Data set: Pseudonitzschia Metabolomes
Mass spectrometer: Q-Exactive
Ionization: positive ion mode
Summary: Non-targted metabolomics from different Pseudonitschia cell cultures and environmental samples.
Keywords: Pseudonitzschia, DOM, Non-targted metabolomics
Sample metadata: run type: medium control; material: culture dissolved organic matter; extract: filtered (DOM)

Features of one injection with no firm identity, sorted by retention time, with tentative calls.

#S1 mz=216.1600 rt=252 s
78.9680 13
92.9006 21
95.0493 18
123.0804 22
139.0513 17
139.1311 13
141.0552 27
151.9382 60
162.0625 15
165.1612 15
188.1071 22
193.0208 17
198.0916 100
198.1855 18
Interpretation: No confident formula. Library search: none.

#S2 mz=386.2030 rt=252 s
86.0967 4
89.0600 4 C4H9O2+
103.0391 40 C4H7O3+
103.0756 7 C5H11O2+
117.0548 100 C5H9O3+
149.0978 3
161.0816 7 C7H13O4+
164.1073 15 C10H14NO+
187.1122 3
188.2328 3
241.1228 4
249.1336 4
303.9486 4
305.1378 4
323.1468 6
333.1339 8
342.2183 13
351.1436 14
Interpretation: Likely formula C15H28O10 ([M+NH4]+, ion C15H32NO10+). A better scan would help confirm this. Estimated probability 0.87.
Possible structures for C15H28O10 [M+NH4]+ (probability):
COC(=O)COCCOCCOCCOCCOCCOCC(=O)O 22%
not listed 78%

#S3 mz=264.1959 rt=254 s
91.0544 47 C7H7+
136.0756 2 C8H10NO+
162.0918 2 C10H12NO+
172.1336 25 C9H18NO2+ loss of C7H8
173.0058 2
193.0654 2
204.1023 2
222.9620 2
223.0954 3
241.1043 2
246.1120 2
246.1496 2
264.1960 100 precursor
Interpretation: Likely formula C16H26NO2 ([M]+, ion C16H26NO2+). Estimated probability 0.89.
Possible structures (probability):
COC(=O)CCCCC[N+](C)(C)Cc1ccccc1 as [M]+ (in silico) 21%
methyl 6-[benzyl(ethyl)amino]hexanoate, CCN(CCCCCC(=O)OC)Cc1ccccc1 as [M+H]+ 9%
not listed 70%
